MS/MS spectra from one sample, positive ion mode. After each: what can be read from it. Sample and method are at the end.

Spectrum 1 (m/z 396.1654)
#1 ion 111.0442: 13 C6H7O2+
#2 ion 125.0600: 11 C7H9O2+
#3 ion 171.1176: 13 C13H15+
#4 ion 199.1118: 13 C14H15O+
#5 ion 227.1073: 22 C15H15O2+
#6 ion 241.1226: 20 C16H17O2+
#7 ion 245.1179: 12 C15H17O3+
#8 ion 253.1206: 15
#9 ion 255.1020: 19 C16H15O3+
#10 ion 255.1385: 12 C17H19O2+
#11 ion 269.1178: 24 C17H17O3+
#12 ion 271.1332: 17 C17H19O3+
#13 ion 273.1129: 16 C16H17O4+
#14 ion 279.1371: 12
#15 ion 283.0988: 12
#16 ion 287.1283: 26 C17H19O4+
#17 ion 297.1124: 24 C18H17O4+ (CH9NO4 lost)
#18 ion 297.1489: 22
#19 ion 299.1286: 12 C18H19O4+ (CH7NO4 lost)
#20 ion 301.1073: 12 C17H17O5+ (C2H9NO3 lost)
#21 ion 315.1231: 44 C18H19O5+ (CH7NO3 lost)
#22 ion 315.1595: 26
#23 ion 319.1204: 18
#24 ion 325.1442: 14
#25 ion 333.1340: 53 C18H21O6+ (CH5NO2 lost)
#26 ion 333.1714: 14
#27 ion 343.1179: 46 C19H19O6+ (2 H2O + NH3 lost)
#28 ion 343.1550: 33
#29 ion 360.1484: 13
#30 ion 361.1293: 92 C19H21O7+ (H2O + NH3 lost)
#31 ion 361.1664: 43
#32 ion 364.1416: 12
#33 ion 378.1554: 27 C19H24NO7+ (H2O lost)
#34 ion 379.1407: 100
#35 ion 379.1780: 30
#36 ion 396.1613: 28 C19H26NO8+ precursor
ID: The ion is C19H26NO8+. Confidence 0.99. tR 4.3 min.

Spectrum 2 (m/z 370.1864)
#1 ion 130.1592: 74
#2 ion 171.1169: 13 C13H15+
#3 ion 173.0961: 14 C12H13O+
#4 ion 201.0914: 18 C13H13O2+
#5 ion 201.1276: 15 C14H17O+
#6 ion 203.1068: 17 C13H15O2+
#7 ion 215.1070: 24
#8 ion 217.1224: 16 C14H17O2+
#9 ion 229.0872: 20
#10 ion 229.1225: 24 C15H17O2+
#11 ion 243.1021: 27 C15H15O3+
#12 ion 243.1381: 23 C16H19O2+
#13 ion 245.1181: 21 C15H17O3+
#14 ion 245.1537: 15 C16H21O2+
#15 ion 247.0971: 19
#16 ion 247.1335: 13 C15H19O3+
#17 ion 257.1174: 17 C16H17O3+
#18 ion 261.1124: 34 C15H17O4+
#19 ion 271.0970: 23 C16H15O4+ (C2H13NO3 lost)
#20 ion 271.1330: 33 C17H19O3+ (CH9NO4 lost)
#21 ion 275.0920: 22 C15H15O5+ (C3H13NO2 lost)
#22 ion 275.1280: 19 C16H19O4+ (C2H9NO3 lost)
#23 ion 289.1073: 56 C16H17O5+ (C2H11NO2 lost)
#24 ion 289.1436: 56 C17H21O4+ (CH7NO3 lost)
#25 ion 299.1279: 23 C18H19O4+ (H9NO3 lost)
#26 ion 307.1178: 50 C16H19O6+ (C2H9NO lost)
#27 ion 307.1542: 32 C17H23O5+ (CH5NO2 lost)
#28 ion 317.1019: 40
#29 ion 317.1389: 74 C18H21O5+ (2 H2O + NH3 lost)
#30 ion 321.0979: 15
#31 ion 335.1125: 100
#32 ion 335.1497: 99 C18H23O6+ (H2O + NH3 lost)
#33 ion 352.1389: 18
#34 ion 353.1233: 81
#35 ion 353.1612: 70
#36 ion 370.1888: 39 C18H28NO7+ precursor
ID: The ion is C18H28NO7+. Confidence 1.00. tR 4.4 min.

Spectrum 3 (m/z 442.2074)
#1 ion 227.1077: 15 C15H15O2+
#2 ion 241.1223: 14 C16H17O2+
#3 ion 243.1025: 13 C15H15O3+
#4 ion 255.1384: 14
#5 ion 257.1167: 14
#6 ion 269.1177: 14
#7 ion 271.1328: 17
#8 ion 273.1124: 18
#9 ion 283.1015: 16
#10 ion 283.1289: 16
#11 ion 287.1277: 16
#12 ion 297.1118: 21 C18H17O4+
#13 ion 299.1281: 15 C18H19O4+
#14 ion 301.1070: 21
#15 ion 301.1435: 13 C18H21O4+
#16 ion 315.1231: 33 C18H19O5+
#17 ion 317.1392: 15 C18H21O5+
#18 ion 319.1177: 15
#19 ion 325.1440: 19 C20H21O4+
#20 ion 329.1020: 19 C18H17O6+
#21 ion 329.1393: 19 C19H21O5+
#22 ion 333.1338: 22 C18H21O6+
#23 ion 343.1174: 40 C19H19O6+ (C2H13NO3 lost)
#24 ion 343.1544: 28 C20H23O5+ (CH9NO4 lost)
#25 ion 347.1134: 23 C18H19O7+ (C3H13NO2 lost)
#26 ion 361.1283: 54 C19H21O7+ (C2H11NO2 lost)
#27 ion 361.1658: 26 C20H25O6+ (CH7NO3 lost)
#28 ion 365.1224: 16 C18H21O8+ (C3H11NO lost)
#29 ion 371.1116: 20
#30 ion 371.1500: 29 C21H23O6+ (H9NO3 lost)
#31 ion 379.1383: 40 C19H23O8+ (C2H9NO lost)
#32 ion 389.1224: 54
#33 ion 389.1613: 40
#34 ion 407.1339: 100
#35 ion 407.1732: 31
#36 ion 425.1405: 45
ID: C21H32NO9+; most likely C21H28O9 as [M+NH4]+. No structure assigned. Confidence 0.92. tR 4.3 min.

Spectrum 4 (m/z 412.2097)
#1 ion 81.0701: 2
#2 ion 86.0966: 18 C5H12N+
#3 ion 95.0856: 4 C7H11+
#4 ion 104.1071: 92 C5H14NO+
#5 ion 123.0805: 2
#6 ion 125.0000: 6 C2H6O4P+
#7 ion 184.0735: 100 C5H15NO4P+
#8 ion 197.1172: 3
#9 ion 241.1229: 1
#10 ion 285.1122: 1
#11 ion 285.1487: 1
#12 ion 287.1281: 1
#13 ion 303.1237: 1
#14 ion 313.1074: 2
#15 ion 313.1442: 2
#16 ion 317.1034: 1
#17 ion 331.1180: 3
#18 ion 331.1552: 2
#19 ion 341.1395: 1
#20 ion 349.1292: 3
#21 ion 349.1665: 1
#22 ion 359.1127: 2
#23 ion 359.1501: 3
#24 ion 377.1235: 5
#25 ion 377.1617: 4
#26 ion 380.1839: 1
#27 ion 394.1992: 8 C17H33NO7P+ (H2O lost)
#28 ion 395.1348: 3
#29 ion 395.1725: 2
#30 ion 412.2097: 24 C17H35NO8P+ precursor
ID: A weak lead: LPC 9:1;O, C17H34NO8P, [M+H]+. Confidence 0.84. tR 4.2 min.

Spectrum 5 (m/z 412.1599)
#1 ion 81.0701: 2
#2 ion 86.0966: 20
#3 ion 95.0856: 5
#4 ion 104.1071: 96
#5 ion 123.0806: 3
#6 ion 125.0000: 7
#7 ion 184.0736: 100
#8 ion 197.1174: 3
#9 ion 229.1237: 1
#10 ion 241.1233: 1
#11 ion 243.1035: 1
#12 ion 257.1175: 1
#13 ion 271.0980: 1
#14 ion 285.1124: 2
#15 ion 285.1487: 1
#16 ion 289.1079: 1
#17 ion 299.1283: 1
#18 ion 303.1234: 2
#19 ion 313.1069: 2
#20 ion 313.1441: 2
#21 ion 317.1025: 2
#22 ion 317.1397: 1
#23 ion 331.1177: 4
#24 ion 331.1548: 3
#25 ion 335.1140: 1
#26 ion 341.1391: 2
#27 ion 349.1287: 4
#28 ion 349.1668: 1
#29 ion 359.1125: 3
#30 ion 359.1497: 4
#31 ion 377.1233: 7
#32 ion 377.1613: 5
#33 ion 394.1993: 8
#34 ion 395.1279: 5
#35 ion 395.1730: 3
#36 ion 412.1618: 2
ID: Candidate ion formulas, none certain: C19H26NO9+ 0.80. If right, neutral C19H25NO9, [M+H]+. Under C19H26NO9+: fragments: 377.1233 C19H21O8+, 331.1177 C18H19O6+, 104.1071 C5H14NO+, 95.0856 C7H11+, 86.0966 C5H12N+. tR 4.2 min.

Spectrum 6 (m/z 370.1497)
#1 ion 130.1593: 74
#2 ion 173.0966: 15 C12H13O+
#3 ion 187.1117: 14 C13H15O+
#4 ion 201.0911: 14 C13H13O2+
#5 ion 215.1070: 20 C14H15O2+
#6 ion 217.1222: 19 C14H17O2+
#7 ion 227.1073: 13 C15H15O2+
#8 ion 229.0869: 15 C14H13O3+
#9 ion 229.1224: 24 C15H17O2+
#10 ion 231.1026: 14 C14H15O3+
#11 ion 233.1177: 13 C14H17O3+
#12 ion 243.1025: 23 C15H15O3+
#13 ion 243.1382: 24 C16H19O2+
#14 ion 245.1176: 18 C15H17O3+
#15 ion 247.0967: 18 C14H15O4+
#16 ion 247.1341: 13 C15H19O3+
#17 ion 257.1176: 13 C16H17O3+
#18 ion 261.1128: 28 C15H17O4+
#19 ion 271.0972: 19 C16H15O4+ (CH9NO4 lost)
#20 ion 271.1332: 35
#21 ion 275.0933: 21
#22 ion 275.1280: 16 C16H19O4+ (CH5NO4 lost)
#23 ion 289.1075: 45 C16H17O5+ (CH7NO3 lost)
#24 ion 289.1438: 52
#25 ion 293.1030: 13 C15H17O6+ (C2H7NO2 lost)
#26 ion 299.1279: 21
#27 ion 307.1179: 48 C16H19O6+ (CH5NO2 lost)
#28 ion 307.1544: 22
#29 ion 317.1021: 36 C17H17O6+ (2 H2O + NH3 lost)
#30 ion 317.1389: 61
#31 ion 321.0977: 13 C16H17O7+ (CH7NO lost)
#32 ion 335.1125: 81 C17H19O7+ (H2O + NH3 lost)
#33 ion 335.1496: 100
#34 ion 352.1390: 18 C17H22NO7+ (H2O lost)
#35 ion 353.1231: 69 C17H21O8+ (NH3 lost)
#36 ion 353.1610: 60
ID: C17H24NO8+; most likely C17H20O8 as [M+NH4]+. No structure assigned. Confidence 0.86. tR 4.4 min.

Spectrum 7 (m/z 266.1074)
#1 ion 134.0462: 2
#2 ion 165.0229: 2
#3 ion 182.0497: 100 C6H8N5S+ (*Nc1nc(SC)nc2nc[nH]c12)
#4 ion 194.0495: 2
#5 ion 205.0545: 2
#6 ion 206.0809: 1
#7 ion 231.0701: 8 C11H11N4S+ (H2O + NH3 lost)
#8 ion 234.0763: 2
#9 ion 248.0964: 15 C11H14N5S+ (H2O lost)
#10 ion 248.1275: 1
#11 ion 266.1070: 58 C11H16N5OS+ precursor
ID: [M+H]+ of C11H15N5OS, probably CSc1nc(NCC=C(C)CO)c2[nH]cnc2n1. Class: Imidazopyrimidines. Confidence 0.80. tR 4.5 min.
Chance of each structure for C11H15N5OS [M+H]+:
- CSc1nc(NCC=C(C)CO)c2[nH]cnc2n1, p=0.80
- not listed, p=0.20

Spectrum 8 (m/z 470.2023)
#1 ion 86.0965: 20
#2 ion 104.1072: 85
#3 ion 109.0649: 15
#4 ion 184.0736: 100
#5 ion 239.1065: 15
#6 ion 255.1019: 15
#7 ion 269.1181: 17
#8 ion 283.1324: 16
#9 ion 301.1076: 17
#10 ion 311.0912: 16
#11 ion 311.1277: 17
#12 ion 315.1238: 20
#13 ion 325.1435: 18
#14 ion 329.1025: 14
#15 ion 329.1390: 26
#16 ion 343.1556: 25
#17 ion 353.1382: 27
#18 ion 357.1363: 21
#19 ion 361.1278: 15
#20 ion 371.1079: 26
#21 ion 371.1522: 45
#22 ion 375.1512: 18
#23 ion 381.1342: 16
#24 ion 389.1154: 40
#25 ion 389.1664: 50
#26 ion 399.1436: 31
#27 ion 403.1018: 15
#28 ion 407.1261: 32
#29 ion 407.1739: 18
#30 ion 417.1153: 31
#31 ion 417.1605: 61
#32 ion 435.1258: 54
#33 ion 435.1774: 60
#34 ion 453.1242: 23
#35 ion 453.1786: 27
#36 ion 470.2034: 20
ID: Small ions: 109.0649 C7H9O+, 104.1072 C5H14NO+, 86.0965 C5H12N+. tR 4.3 min.

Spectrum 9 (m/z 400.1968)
#1 ion 130.1593: 43
#2 ion 215.1071: 14 C14H15O2+
#3 ion 217.0862: 14 C13H13O3+
#4 ion 227.1076: 15
#5 ion 229.1230: 16
#6 ion 231.1023: 14
#7 ion 241.1235: 14 C16H17O2+
#8 ion 245.1171: 17
#9 ion 255.1023: 13 C16H15O3+
#10 ion 259.0977: 21
#11 ion 259.1325: 15 C16H19O3+
#12 ion 273.1126: 31 C16H17O4+
#13 ion 273.1483: 14 C17H21O3+
#14 ion 275.1281: 15 C16H19O4+
#15 ion 277.1073: 14
#16 ion 287.0922: 15 C16H15O5+
#17 ion 287.1278: 16 C17H19O4+
#18 ion 291.1229: 24 C16H19O5+
#19 ion 301.1071: 28 C17H17O5+ (C2H13NO3 lost)
#20 ion 301.1439: 36 C18H21O4+ (CH9NO4 lost)
#21 ion 305.1022: 26 C16H17O6+ (C3H13NO2 lost)
#22 ion 305.1385: 18 C17H21O5+ (C2H9NO3 lost)
#23 ion 319.1179: 52 C17H19O6+ (C2H11NO2 lost)
#24 ion 319.1546: 35 C18H23O5+ (CH7NO3 lost)
#25 ion 323.1128: 17 C16H19O7+ (C3H11NO lost)
#26 ion 329.1019: 15
#27 ion 329.1390: 26 C19H21O5+ (H9NO3 lost)
#28 ion 333.0974: 16
#29 ion 337.1285: 52 C17H21O7+ (C2H9NO lost)
#30 ion 347.1124: 50
#31 ion 347.1500: 51 C19H23O6+ (2 H2O + NH3 lost)
#32 ion 351.1059: 14
#33 ion 365.1232: 100
#34 ion 365.1611: 48 C19H25O7+ (H2O + NH3 lost)
#35 ion 383.1338: 49
#36 ion 383.1723: 23
ID: The ion is C19H30NO8+. Confidence 0.99. tR 4.4 min.

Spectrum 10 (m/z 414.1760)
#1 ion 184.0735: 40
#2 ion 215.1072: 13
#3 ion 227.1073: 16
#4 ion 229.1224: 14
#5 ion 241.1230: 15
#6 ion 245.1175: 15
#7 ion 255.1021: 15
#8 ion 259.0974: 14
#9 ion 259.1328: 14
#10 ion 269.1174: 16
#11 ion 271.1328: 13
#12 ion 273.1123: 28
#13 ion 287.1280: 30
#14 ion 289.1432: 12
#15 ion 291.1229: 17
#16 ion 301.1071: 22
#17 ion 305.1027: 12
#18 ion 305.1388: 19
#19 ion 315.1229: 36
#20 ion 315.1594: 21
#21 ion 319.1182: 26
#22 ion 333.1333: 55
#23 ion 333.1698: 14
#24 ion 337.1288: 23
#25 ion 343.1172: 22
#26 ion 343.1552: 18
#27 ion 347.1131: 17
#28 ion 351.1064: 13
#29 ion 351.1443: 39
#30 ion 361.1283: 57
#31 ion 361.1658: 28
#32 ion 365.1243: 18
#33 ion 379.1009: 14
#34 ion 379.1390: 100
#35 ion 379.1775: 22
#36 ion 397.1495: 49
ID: Candidate ion formulas, none certain: C19H28NO9+ 0.89. If right, neutral C19H24O9, [M+NH4]+. Under C19H28NO9+: fragments: 397.1495 C19H25O9+, 379.1390 C19H23O8+, 365.1243 C18H21O8+, 361.1283 C19H21O7+, 351.1443 C18H23O7+, 347.1131 C18H19O7+, 343.1172 C19H19O6+, 337.1288 C17H21O7+, 333.1333 C18H21O6+, 319.1182 C17H19O6+, 315.1229 C18H19O5+, 305.1388 C17H21O5+, 305.1027 C16H17O6+, 301.1071 C17H17O5+, 291.1229 C16H19O5+, 289.1432 C17H21O4+, 287.1280 C17H19O4+, 273.1123 C16H17O4+, 271.1328 C17H19O3+, 269.1174 C17H17O3+, 259.1328 C16H19O3+, 255.1021 C16H15O3+, 245.1175 C15H17O3+, 241.1230 C16H17O2+, 229.1224 C15H17O2+, 227.1073 C15H15O2+, 215.1072 C14H15O2+. Neutral losses: NH3 to 397.1495, H2O + NH3 to 379.1390. tR 4.5 min.

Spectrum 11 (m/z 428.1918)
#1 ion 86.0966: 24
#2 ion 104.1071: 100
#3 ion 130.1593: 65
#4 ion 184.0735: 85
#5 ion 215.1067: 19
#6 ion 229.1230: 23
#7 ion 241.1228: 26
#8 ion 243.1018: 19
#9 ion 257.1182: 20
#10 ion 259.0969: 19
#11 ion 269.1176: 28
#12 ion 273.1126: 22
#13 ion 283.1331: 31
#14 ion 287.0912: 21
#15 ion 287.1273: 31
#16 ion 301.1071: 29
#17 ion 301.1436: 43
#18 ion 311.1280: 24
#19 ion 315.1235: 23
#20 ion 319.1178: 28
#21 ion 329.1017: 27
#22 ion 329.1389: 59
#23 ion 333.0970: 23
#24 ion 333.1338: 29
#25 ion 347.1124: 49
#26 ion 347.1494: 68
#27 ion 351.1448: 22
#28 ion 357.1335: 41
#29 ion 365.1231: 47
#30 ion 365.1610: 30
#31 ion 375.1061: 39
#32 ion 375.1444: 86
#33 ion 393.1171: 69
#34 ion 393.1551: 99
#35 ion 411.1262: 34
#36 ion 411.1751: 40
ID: Candidate ion formulas, none certain: C20H30NO9+ 0.68. Under C20H30NO9+: fragments: 393.1551 C20H25O8+, 375.1444 C20H23O7+, 365.1610 C19H25O7+, 365.1231 C18H21O8+, 357.1335 C20H21O6+, 351.1448 C18H23O7+, 347.1494 C19H23O6+, 347.1124 C18H19O7+, 333.1338 C18H21O6+, 333.0970 C17H17O7+, 329.1389 C19H21O5+, 329.1017 C18H17O6+, 319.1178 C17H19O6+, 315.1235 C18H19O5+, 311.1280 C19H19O4+, 301.1436 C18H21O4+, 301.1071 C17H17O5+, 287.1273 C17H19O4+, 283.1331 C18H19O3+, 269.1176 C17H17O3+, 229.1230 C15H17O2+, 215.1067 C14H15O2+. Neutral losses: H2O + NH3 to 393.1551. tR 4.4 min.

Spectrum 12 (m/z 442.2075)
#1 ion 135.0442: 18 C8H7O2+
#2 ion 143.0260: 38
#3 ion 215.1071: 18 C14H15O2+
#4 ion 245.0575: 24
#5 ion 255.1017: 22
#6 ion 269.1176: 20
#7 ion 273.1124: 26
#8 ion 283.1330: 20 C18H19O3+
#9 ion 287.1284: 20
#10 ion 297.1125: 19 C18H17O4+
#11 ion 301.1072: 24
#12 ion 301.1443: 19 C18H21O4+
#13 ion 315.1232: 35 C18H19O5+
#14 ion 315.1591: 20 C19H23O4+
#15 ion 325.1440: 23 C20H21O4+
#16 ion 329.1020: 20 C18H17O6+
#17 ion 329.1387: 25 C19H21O5+
#18 ion 333.1340: 33 C18H21O6+
#19 ion 343.1176: 36 C19H19O6+ (C2H13NO3 lost)
#20 ion 343.1550: 49 C20H23O5+ (CH9NO4 lost)
#21 ion 347.1128: 38 C18H19O7+ (C3H13NO2 lost)
#22 ion 347.1507: 18
#23 ion 361.1285: 68 C19H21O7+ (C2H11NO2 lost)
#24 ion 361.1661: 40 C20H25O6+ (CH7NO3 lost)
#25 ion 365.1225: 20 C18H21O8+ (C3H11NO lost)
#26 ion 371.1509: 31
#27 ion 375.1043: 20
#28 ion 379.1369: 49
#29 ion 379.1840: 18
#30 ion 389.1220: 55
#31 ion 389.1611: 64 C21H25O7+ (2 H2O + NH3 lost)
#32 ion 393.1133: 20
#33 ion 407.1335: 100
#34 ion 407.1729: 58
#35 ion 425.1362: 53
#36 ion 425.1879: 18
ID: C21H32NO9+; most likely C21H28O9 as [M+NH4]+. No structure assigned. Confidence 0.92. tR 4.6 min.

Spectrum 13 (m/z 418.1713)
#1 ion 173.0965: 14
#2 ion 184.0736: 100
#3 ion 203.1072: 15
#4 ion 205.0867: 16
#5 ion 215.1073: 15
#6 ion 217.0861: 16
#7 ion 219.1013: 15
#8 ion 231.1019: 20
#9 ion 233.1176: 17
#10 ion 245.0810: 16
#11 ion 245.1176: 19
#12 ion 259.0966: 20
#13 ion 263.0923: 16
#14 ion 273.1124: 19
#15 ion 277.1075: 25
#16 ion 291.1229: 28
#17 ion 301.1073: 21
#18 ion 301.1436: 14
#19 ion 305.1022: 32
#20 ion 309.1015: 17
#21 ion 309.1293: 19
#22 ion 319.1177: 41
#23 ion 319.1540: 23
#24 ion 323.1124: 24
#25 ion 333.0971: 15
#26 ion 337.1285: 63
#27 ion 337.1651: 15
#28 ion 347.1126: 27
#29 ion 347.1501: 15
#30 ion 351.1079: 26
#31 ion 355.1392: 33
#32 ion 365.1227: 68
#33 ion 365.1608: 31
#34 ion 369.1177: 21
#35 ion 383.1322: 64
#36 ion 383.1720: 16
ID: No confident match or formula. tR 4.3 min.

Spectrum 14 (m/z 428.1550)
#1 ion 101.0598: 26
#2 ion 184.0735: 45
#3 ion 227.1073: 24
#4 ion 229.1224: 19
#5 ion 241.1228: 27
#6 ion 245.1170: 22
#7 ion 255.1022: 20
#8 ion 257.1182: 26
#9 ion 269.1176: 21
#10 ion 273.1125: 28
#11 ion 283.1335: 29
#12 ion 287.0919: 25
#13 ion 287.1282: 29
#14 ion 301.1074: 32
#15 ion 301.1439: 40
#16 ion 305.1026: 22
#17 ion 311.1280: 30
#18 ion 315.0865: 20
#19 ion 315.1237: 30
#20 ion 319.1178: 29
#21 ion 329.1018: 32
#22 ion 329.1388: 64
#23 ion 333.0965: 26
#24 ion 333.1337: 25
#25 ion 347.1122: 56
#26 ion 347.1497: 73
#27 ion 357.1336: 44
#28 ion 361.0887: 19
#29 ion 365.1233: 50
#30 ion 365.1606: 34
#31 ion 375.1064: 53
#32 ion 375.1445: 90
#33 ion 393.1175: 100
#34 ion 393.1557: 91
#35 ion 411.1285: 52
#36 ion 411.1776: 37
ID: Neutral losses: NH3 to 411.1285, H2O + NH3 to 393.1175. Small ions: 101.0598 C5H9O2+. tR 4.2 min.

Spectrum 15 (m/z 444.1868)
#1 ion 97.0287: 29 C5H5O2+
#2 ion 189.0916: 18 C12H13O2+
#3 ion 215.1069: 18 C14H15O2+
#4 ion 231.1014: 21 C14H15O3+
#5 ion 243.1022: 22 C15H15O3+
#6 ion 257.1176: 26
#7 ion 271.0972: 20
#8 ion 271.1310: 18
#9 ion 273.1125: 18
#10 ion 285.1124: 28 C17H17O4+
#11 ion 299.1280: 32 C18H19O4+
#12 ion 303.1233: 31 C17H19O5+
#13 ion 313.1076: 19 C18H17O5+
#14 ion 317.1023: 22 C17H17O6+
#15 ion 317.1393: 31 C18H21O5+
#16 ion 327.1230: 22 C19H19O5+
#17 ion 331.1183: 33 C18H19O6+
#18 ion 335.1160: 19
#19 ion 335.1464: 18
#20 ion 345.1337: 64 C19H21O6+ (CH9NO4 lost)
#21 ion 349.0913: 19 C17H17O8+ (C3H13NO2 lost)
#22 ion 349.1293: 30 C18H21O7+ (C2H9NO3 lost)
#23 ion 359.1133: 17 C19H19O7+ (CH11NO3 lost)
#24 ion 363.1068: 25 C18H19O8+ (C2H11NO2 lost)
#25 ion 363.1447: 72 C19H23O7+ (CH7NO3 lost)
#26 ion 367.1415: 20
#27 ion 373.1284: 36 C20H21O7+ (H9NO3 lost)
#28 ion 377.1245: 27 C19H21O8+ (CH9NO2 lost)
#29 ion 381.1096: 19
#30 ion 381.1577: 36
#31 ion 391.1001: 18
#32 ion 391.1389: 86 C20H23O8+ (2 H2O + NH3 lost)
#33 ion 395.1364: 20
#34 ion 409.1095: 32
#35 ion 409.1525: 100
#36 ion 427.1663: 34
ID: C20H30NO10+; most likely C20H26O10 as [M+NH4]+. No structure assigned. Confidence 0.97. tR 4.3 min.

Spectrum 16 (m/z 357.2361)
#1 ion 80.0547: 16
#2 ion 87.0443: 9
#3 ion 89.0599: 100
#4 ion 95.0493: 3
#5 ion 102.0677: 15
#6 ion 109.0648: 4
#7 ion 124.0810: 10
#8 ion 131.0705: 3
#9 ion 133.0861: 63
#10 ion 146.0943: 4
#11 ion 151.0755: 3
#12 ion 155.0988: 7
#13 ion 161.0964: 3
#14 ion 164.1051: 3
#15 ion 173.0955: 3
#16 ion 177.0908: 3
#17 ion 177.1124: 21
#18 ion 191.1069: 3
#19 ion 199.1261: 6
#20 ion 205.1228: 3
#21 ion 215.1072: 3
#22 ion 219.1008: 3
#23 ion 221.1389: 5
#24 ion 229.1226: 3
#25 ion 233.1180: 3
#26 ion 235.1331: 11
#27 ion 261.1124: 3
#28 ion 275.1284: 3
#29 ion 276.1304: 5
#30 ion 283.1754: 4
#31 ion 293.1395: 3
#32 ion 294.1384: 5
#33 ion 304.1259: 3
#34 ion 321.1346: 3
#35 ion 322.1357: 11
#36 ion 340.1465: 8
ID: Small ions: 133.0861 C6H13O3+, 89.0599 C4H9O2+, 87.0443 C4H7O2+. tR 4.7 min.

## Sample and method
Source given for the study: Ocean Environmental Samples
Instrument: Q Exactive
Method: Q Exactive
Study: 220420 EcoHABMBARI0421 EnvMetabOrbi
Accession: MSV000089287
